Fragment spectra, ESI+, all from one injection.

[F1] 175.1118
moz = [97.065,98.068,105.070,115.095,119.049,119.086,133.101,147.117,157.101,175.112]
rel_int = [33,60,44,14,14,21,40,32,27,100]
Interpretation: The ion is C12H15O+. Retention 2.8 min.
Peaks: m/z 97.065 C6H9O+ loss of C6H6 | m/z 105.070 C8H9+ loss of C4H6O | m/z 119.049 C8H7O+ loss of C4H8 | m/z 119.086 C9H11+ loss of C3H4O | m/z 133.101 C10H13+ loss of C2H2O | m/z 147.117 C11H15+ loss of CO | m/z 157.101 C12H13+ loss of H2O | m/z 175.112 C12H15O+ (precursor)

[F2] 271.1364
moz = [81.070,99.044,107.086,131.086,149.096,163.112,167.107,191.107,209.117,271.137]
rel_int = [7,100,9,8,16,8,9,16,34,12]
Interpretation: Tentative formulas, best first: C14H23O3S+ (97% of fragment height). If C14H23O3S+: peaks explained: 209.117 C12H17O3+, 191.107 C12H15O2+, 167.107 C10H15O2+, 163.112 C11H15O+, 149.096 C10H13O+, 131.086 C10H11+, 107.086 C8H11+, 99.044 C5H7O2+, 81.070 C6H9+. Retention 3.0 min.

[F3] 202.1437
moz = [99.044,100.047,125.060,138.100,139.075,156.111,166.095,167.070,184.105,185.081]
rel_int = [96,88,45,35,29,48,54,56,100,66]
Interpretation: Ion C10H20NO3+, likely [M+NH4]+ of C10H16O3; structure open. Much of the strong signal is not assigned to this ion. Retention 3.1 min.

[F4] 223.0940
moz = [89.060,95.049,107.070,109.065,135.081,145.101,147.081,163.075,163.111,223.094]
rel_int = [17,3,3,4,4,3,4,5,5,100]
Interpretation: Ion C10H16NaO4+, likely [M+Na]+ of C10H16O4; structure open. Another ion of the same compound would help confirm this. Retention 3.2 min.
Peaks: m/z 89.060 C4H9O2+ loss of C6H7NaO2 | m/z 95.049 C6H7O+ loss of C4H9NaO3 | m/z 107.070 C4H11O3+ loss of C6H5NaO | m/z 109.065 C7H9O+ loss of C3H7NaO3 | m/z 135.081 C9H11O+ loss of CH5NaO3 | m/z 147.081 C10H11O+ loss of H5NaO3 | m/z 163.075 C10H11O2+ loss of H5NaO2 | m/z 223.094 C10H16NaO4+ (precursor)

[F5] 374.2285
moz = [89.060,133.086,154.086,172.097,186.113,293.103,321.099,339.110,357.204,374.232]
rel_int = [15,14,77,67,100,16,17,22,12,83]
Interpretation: Tentative formulas, best first: C17H32N3O6+ (52% of fragment height). If right, neutral C17H31N3O6, [M+H]+. If C17H32N3O6+: peaks explained: 186.113 C9H16NO3+, 172.097 C8H14NO3+, 154.086 C8H12NO2+, 133.086 C6H13O3+, 89.060 C4H9O2+. Retention 3.2 min.

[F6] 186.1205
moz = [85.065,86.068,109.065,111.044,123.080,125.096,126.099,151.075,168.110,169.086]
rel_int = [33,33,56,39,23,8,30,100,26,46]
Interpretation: Ion C10H17O3+, likely [M+H]+ of C10H16O3; structure open. The selected precursor is its M+1 isotope peak. Retention 3.4 min.

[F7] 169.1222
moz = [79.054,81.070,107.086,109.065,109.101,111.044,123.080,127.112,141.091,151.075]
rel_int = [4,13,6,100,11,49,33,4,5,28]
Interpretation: Ion C10H17O2+, likely [M+H]+ of C10H16O2; structure open. Retention 3.4 min.
Peaks: m/z 81.070 C6H9+ loss of C4H8O2 | m/z 107.086 C8H11+ loss of C2H6O2 | m/z 109.065 C7H9O+ loss of C3H8O | m/z 109.101 C8H13+ loss of C2H4O2 | m/z 111.044 C6H7O2+ loss of C4H10 | m/z 123.080 C8H11O+ loss of C2H6O | m/z 127.112 C8H15O+ loss of C2H2O | m/z 141.091 C8H13O2+ loss of C2H4
Structure candidates for C10H16O2 [M+H]+, most likely first: diosphenol, CC1=C(O)C(=O)C(C(C)C)CC1: 0.05 | Geranic acid, CC(C)=CCCC(C)=CC(=O)O: 0.05 | Massoia lactone, CCCCCC1CC=CC(=O)O1: 0.04 | other: 0.86

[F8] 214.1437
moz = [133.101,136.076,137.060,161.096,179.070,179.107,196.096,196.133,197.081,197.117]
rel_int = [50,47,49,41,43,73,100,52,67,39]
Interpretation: Ion formula probably C11H20NO3+. Retention 3.5 min.
Peaks: m/z 133.101 C10H13+ loss of CH7NO3 | m/z 137.060 C8H9O2+ loss of C3H11NO | m/z 161.096 C11H13O+ loss of 2 H2O + NH3 | m/z 179.107 C11H15O2+ loss of H2O + NH3 | m/z 196.133 C11H18NO2+ loss of H2O | m/z 197.117 C11H17O3+ loss of NH3

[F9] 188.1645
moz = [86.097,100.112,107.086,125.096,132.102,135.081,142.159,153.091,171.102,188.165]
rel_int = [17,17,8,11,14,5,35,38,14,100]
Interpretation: Ion C10H22NO2+, likely [M+H]+ of C10H21NO2; structure open. Likely class: Carboxylic acids and derivatives. Retention 3.6 min.
Peaks: m/z 86.097 C5H12N+ loss of C5H10O2 | m/z 100.112 C6H14N+ loss of C4H8O2 | m/z 107.086 C8H11+ loss of C2H11NO2 | m/z 125.096 C8H13O+ loss of C2H9NO | m/z 132.102 C6H14NO2+ loss of C4H8 | m/z 142.159 C9H20N+ loss of CH2O2 | m/z 188.165 C10H22NO2+ (precursor)
Structure candidates for C10H21NO2 [M+H]+, most likely first: 2-(dibutylamino)acetic acid, CCCCN(CCCC)CC(=O)O: 0.36 | other: 0.64

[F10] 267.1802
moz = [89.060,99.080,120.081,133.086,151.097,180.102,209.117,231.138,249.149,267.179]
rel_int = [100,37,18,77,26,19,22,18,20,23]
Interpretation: Tentative formulas, best first: C12H27O6+ (60% of fragment height). If right, neutral C12H26O6, [M+H]+. If C12H27O6+: fragments: 151.097 C6H15O4+, 133.086 C6H13O3+, 99.080 C6H11O+, 89.060 C4H9O2+. Retention 3.6 min.

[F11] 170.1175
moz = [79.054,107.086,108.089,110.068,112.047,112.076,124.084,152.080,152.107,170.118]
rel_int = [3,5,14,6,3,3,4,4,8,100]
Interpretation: Ion formula probably C9H16NO2+. Retention 3.7 min.

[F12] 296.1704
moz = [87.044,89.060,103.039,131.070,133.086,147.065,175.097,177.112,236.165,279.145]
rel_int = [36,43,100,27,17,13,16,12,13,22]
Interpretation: Tentatively 1,4,7,10,13,16-hexaoxacyclooctadecan-2-one, O=C1COCCOCCOCCOCCOCCO1 (C12H22O7, [M+NH4]+). Retention 3.8 min.
Peaks: m/z 87.044 C4H7O2+ | m/z 89.060 C4H9O2+ | m/z 103.039 C4H7O3+ loss of C8H19NO4 | m/z 131.070 C6H11O3+ loss of C6H15NO4 | m/z 133.086 C6H13O3+ loss of C6H13NO4 | m/z 147.065 C6H11O4+ loss of C6H15NO3 | m/z 175.097 C8H15O4+ loss of C4H11NO3 | m/z 177.112 C8H17O4+ loss of C4H9NO3
Structure candidates for C12H22O7 [M+NH4]+, most likely first: 1,4,7,10,13,16-hexaoxacyclooctadecan-2-one, O=C1COCCOCCOCCOCCOCCO1: 0.64 | other: 0.36

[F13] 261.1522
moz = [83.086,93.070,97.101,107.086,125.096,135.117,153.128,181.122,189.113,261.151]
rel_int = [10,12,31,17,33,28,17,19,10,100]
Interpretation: Tentative formulas, best first: C13H25O3S+ (84% of fragment height). If C13H25O3S+: main product ions: 181.122 C11H17O2+, 153.128 C10H17O+, 135.117 C10H15+, 125.096 C8H13O+, 107.086 C8H11+, 97.101 C7H13+, 93.070 C7H9+, 83.086 C6H11+. Retention 4.0 min.

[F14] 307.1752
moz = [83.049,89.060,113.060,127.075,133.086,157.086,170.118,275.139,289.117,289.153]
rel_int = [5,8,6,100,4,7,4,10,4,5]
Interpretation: Ion formula probably C14H27O7+. Retention 4.0 min.
Peaks: m/z 83.049 C5H7O+ | m/z 89.060 C4H9O2+ | m/z 113.060 C6H9O2+ loss of C8H18O5 | m/z 127.075 C7H11O2+ loss of C7H16O5 | m/z 157.086 C8H13O3+ loss of C6H14O4

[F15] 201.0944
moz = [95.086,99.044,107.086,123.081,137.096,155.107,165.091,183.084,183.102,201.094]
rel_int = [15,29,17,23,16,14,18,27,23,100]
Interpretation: Ion C10H17O2S+, likely [M+H]+ of C10H16O2S; structure open. Retention 4.1 min.
Peaks: m/z 95.086 C7H11+ loss of C3H6O2S | m/z 99.044 C5H7O2+ loss of C5H10S | m/z 107.086 C8H11+ loss of C2H6O2S | m/z 123.081 C8H11O+ loss of C2H6OS | m/z 137.096 C9H13O+ loss of CH4OS | m/z 155.107 C9H15O2+ loss of CH2S | m/z 165.091 C10H13O2+ loss of H4S | m/z 183.084 C10H15OS+ loss of H2O | m/z 201.094 C10H17O2S+ (precursor)

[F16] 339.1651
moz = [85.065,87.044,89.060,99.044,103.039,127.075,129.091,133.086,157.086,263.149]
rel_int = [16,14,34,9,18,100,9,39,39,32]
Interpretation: Ion formula probably C14H27O9+. Retention 4.2 min.
Peaks: m/z 85.065 C5H9O+ | m/z 87.044 C4H7O2+ | m/z 89.060 C4H9O2+ | m/z 99.044 C5H7O2+ | m/z 103.039 C4H7O3+ | m/z 127.075 C7H11O2+ | m/z 129.091 C7H13O2+ | m/z 133.086 C6H13O3+ | m/z 157.086 C8H13O3+ loss of C6H14O6 | m/z 263.149 C12H23O6+ loss of C2H4O3

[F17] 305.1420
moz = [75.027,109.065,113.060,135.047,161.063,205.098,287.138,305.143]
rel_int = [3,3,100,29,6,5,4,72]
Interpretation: Ion formula probably C14H25O5S+. Retention 4.3 min.
Peaks: m/z 113.060 C6H9O2+ loss of C8H16O3S | m/z 135.047 C5H11O2S+ loss of C9H14O3 | m/z 161.063 C7H13O2S+ loss of C7H12O3 | m/z 305.143 C14H25O5S+ (precursor)

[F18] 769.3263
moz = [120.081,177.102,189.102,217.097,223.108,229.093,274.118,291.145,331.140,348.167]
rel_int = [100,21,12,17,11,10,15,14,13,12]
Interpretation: Low-mass fragments fit 120.081 C8H10N+. Retention 4.3 min.

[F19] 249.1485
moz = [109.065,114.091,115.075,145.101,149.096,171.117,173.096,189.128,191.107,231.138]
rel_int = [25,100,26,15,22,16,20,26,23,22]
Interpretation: The ion is C15H21O3+. Retention 4.5 min.
Peaks: m/z 109.065 C7H9O+ loss of C8H12O2 | m/z 115.075 C6H11O2+ loss of C9H10O | m/z 145.101 C11H13+ loss of C4H8O3 | m/z 149.096 C10H13O+ loss of C5H8O2 | m/z 171.117 C13H15+ loss of C2H6O3 | m/z 173.096 C12H13O+ loss of C3H8O2 | m/z 189.128 C13H17O+ loss of C2H4O2 | m/z 191.107 C12H15O2+ loss of C3H6O | m/z 231.138 C15H19O2+ loss of H2O

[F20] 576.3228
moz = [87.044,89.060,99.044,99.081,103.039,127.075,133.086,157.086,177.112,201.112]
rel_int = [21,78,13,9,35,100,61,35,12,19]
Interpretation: Ion C24H50NO14+, likely [M+NH4]+ of C24H46O14; structure open. A better scan would help confirm this. Retention 5.2 min.
Peaks: m/z 87.044 C4H7O2+ | m/z 89.060 C4H9O2+ | m/z 99.044 C5H7O2+ | m/z 99.081 C6H11O+ | m/z 103.039 C4H7O3+ | m/z 127.075 C7H11O2+ | m/z 133.086 C6H13O3+ | m/z 157.086 C8H13O3+ | m/z 177.112 C8H17O4+ | m/z 201.112 C10H17O4+

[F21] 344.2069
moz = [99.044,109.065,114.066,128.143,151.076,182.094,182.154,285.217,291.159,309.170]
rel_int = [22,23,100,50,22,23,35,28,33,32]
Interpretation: The ion is C17H30NO6+. A better scan would help confirm this. Retention 5.3 min.
Peaks: m/z 99.044 C5H7O2+ | m/z 109.065 C7H9O+ | m/z 128.143 C8H18N+ | m/z 151.076 C9H11O2+ loss of C8H19NO4 | m/z 182.094 C10H14O3+• | m/z 182.154 C11H20NO+ loss of C6H10O5 | m/z 291.159 C17H23O4+ loss of 2 H2O + NH3 | m/z 309.170 C17H25O5+ loss of H2O + NH3

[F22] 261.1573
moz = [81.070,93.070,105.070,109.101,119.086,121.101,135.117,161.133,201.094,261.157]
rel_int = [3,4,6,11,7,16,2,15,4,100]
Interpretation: Low-mass fragments fit 161.133 C12H17+, 135.117 C10H15+, 121.101 C9H13+, 119.086 C9H11+, 109.101 C8H13+, 105.070 C8H9+, 93.070 C7H9+, 81.070 C6H9+. Retention 5.4 min.

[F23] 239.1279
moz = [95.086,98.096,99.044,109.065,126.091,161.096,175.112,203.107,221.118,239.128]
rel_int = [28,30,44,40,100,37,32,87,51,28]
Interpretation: The ion is C13H19O4+. Retention 5.7 min.
Peaks: m/z 95.086 C7H11+ loss of C6H8O4 | m/z 99.044 C5H7O2+ loss of C8H12O2 | m/z 109.065 C7H9O+ loss of C6H10O3 | m/z 161.096 C11H13O+ loss of C2H6O3 | m/z 175.112 C12H15O+ loss of CH2O2 + H2O | m/z 203.107 C13H15O2+ loss of 2 H2O | m/z 221.118 C13H17O3+ loss of H2O | m/z 239.128 C13H19O4+ (precursor)

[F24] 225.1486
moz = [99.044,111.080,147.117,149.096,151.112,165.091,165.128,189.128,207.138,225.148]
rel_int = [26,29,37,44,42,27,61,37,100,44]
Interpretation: Ion C13H21O3+, likely [M+H]+ of C13H20O3; structure open. A better scan would help confirm this. Retention 5.9 min.
Peaks: m/z 99.044 C5H7O2+ loss of C8H14O | m/z 111.080 C7H11O+ loss of C6H10O2 | m/z 147.117 C11H15+ loss of C2H6O3 | m/z 149.096 C10H13O+ loss of C3H8O2 | m/z 151.112 C10H15O+ loss of C3H6O2 | m/z 165.091 C10H13O2+ loss of C3H8O | m/z 165.128 C11H17O+ loss of C2H4O2 | m/z 189.128 C13H17O+ loss of 2 H2O | m/z 207.138 C13H19O2+ loss of H2O | m/z 225.148 C13H21O3+ (precursor)

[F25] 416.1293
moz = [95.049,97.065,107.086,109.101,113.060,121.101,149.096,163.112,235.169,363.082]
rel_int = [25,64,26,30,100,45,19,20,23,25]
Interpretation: Low-mass fragments fit 163.112 C11H15O+, 149.096 C10H13O+, 121.101 C9H13+, 113.060 C6H9O2+, 109.101 C8H13+, 107.086 C8H11+, 97.065 C6H9O+, 95.049 C6H7O+. Tentative formulas, best first: C12H28NNaO11P+ (100% of fragment height). Retention 5.9 min.

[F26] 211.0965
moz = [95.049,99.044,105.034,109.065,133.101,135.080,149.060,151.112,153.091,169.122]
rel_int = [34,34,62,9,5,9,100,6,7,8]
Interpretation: [M+H]+ of C11H14O4; a weak lead is 2-(2-Hydroxyethoxy)ethyl benzoate, O=C(OCCOCCO)c1ccccc1 or something close to it. Likely class: Benzene and substituted derivatives. Retention 5.9 min.
Peaks: m/z 95.049 C6H7O+ loss of C5H8O3 | m/z 99.044 C5H7O2+ loss of C6H8O2 | m/z 105.034 C7H5O+ loss of C4H10O3 | m/z 109.065 C7H9O+ loss of C4H6O3 | m/z 133.101 C10H13+ loss of CH2O4 | m/z 135.080 C9H11O+ loss of C2H4O3 | m/z 149.060 C9H9O2+ loss of C2H6O2 | m/z 153.091 C9H13O2+ loss of C2H2O2
Structure candidates for C11H14O4 [M+H]+, most likely first: 2-(2-Hydroxyethoxy)ethyl benzoate, O=C(OCCOCCO)c1ccccc1: 0.34 | other: 0.66

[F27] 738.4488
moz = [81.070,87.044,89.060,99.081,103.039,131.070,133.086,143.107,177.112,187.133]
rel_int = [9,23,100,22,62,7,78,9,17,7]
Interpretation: Ion C32H68NO17+, likely [M+NH4]+ of C32H64O17; structure open. Retention 5.9 min.
Peaks: m/z 81.070 C6H9+ | m/z 87.044 C4H7O2+ | m/z 89.060 C4H9O2+ | m/z 99.081 C6H11O+ | m/z 103.039 C4H7O3+ | m/z 131.070 C6H11O3+ | m/z 133.086 C6H13O3+ | m/z 143.107 C8H15O2+ | m/z 177.112 C8H17O4+ | m/z 187.133 C10H19O3+
Structure candidates for C32H64O17 [M+NH4]+, most likely first: CC(C)(C)OC(=O)COCCOCCOCCOCCOCCOCCOCCOCCOCCOCCOCCOCCOCCOO (in silico): 0.07 | CC(=O)OCCOCCOCCOCCOCCOCCOCCOCCOCCOCCOCCOCCOCCOCCOCCO: 0.04 | other: 0.89

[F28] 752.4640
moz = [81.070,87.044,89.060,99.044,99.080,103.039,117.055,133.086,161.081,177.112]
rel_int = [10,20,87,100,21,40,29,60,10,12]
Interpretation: Ion C33H70NO17+, likely [M+NH4]+ of C33H66O17; structure open. Retention 6.1 min.
Peaks: m/z 81.070 C6H9+ | m/z 87.044 C4H7O2+ | m/z 89.060 C4H9O2+ | m/z 99.044 C5H7O2+ | m/z 99.080 C6H11O+ | m/z 103.039 C4H7O3+ | m/z 117.055 C5H9O3+ | m/z 133.086 C6H13O3+ | m/z 161.081 C7H13O4+ | m/z 177.112 C8H17O4+

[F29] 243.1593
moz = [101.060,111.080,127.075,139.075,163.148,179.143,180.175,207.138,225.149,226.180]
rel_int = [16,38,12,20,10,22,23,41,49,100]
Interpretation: Ion C13H23O4+, likely [M+H]+ of C13H22O4; structure open. Retention 6.2 min.
Peaks: m/z 101.060 C5H9O2+ loss of C8H14O2 | m/z 111.080 C7H11O+ loss of C6H12O3 | m/z 127.075 C7H11O2+ loss of C6H12O2 | m/z 139.075 C8H11O2+ loss of C5H12O2 | m/z 163.148 C12H19+ loss of CH4O4 | m/z 179.143 C12H19O+ loss of CH2O2 + H2O | m/z 207.138 C13H19O2+ loss of 2 H2O | m/z 225.149 C13H21O3+ loss of H2O

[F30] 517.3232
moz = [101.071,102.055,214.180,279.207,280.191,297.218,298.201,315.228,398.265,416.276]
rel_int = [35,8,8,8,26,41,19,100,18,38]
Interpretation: Ion C24H45N4O8+, likely [M+H]+ of C24H44N4O8; structure open. Retention 6.3 min.
Peaks: m/z 101.071 C4H9N2O+ | m/z 102.055 C4H8NO2+ | m/z 214.180 C12H24NO2+ | m/z 279.207 C16H27N2O2+ | m/z 280.191 C16H26NO3+ | m/z 297.218 C16H29N2O3+ | m/z 298.201 C16H28NO4+ | m/z 315.228 C16H31N2O4+ | m/z 398.265 C20H36N3O5+ loss of C4H9NO3 | m/z 416.276 C20H38N3O6+ loss of C4H7NO2

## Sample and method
Source given for the study: environmental samples
Acquired on: Q Exactive
Study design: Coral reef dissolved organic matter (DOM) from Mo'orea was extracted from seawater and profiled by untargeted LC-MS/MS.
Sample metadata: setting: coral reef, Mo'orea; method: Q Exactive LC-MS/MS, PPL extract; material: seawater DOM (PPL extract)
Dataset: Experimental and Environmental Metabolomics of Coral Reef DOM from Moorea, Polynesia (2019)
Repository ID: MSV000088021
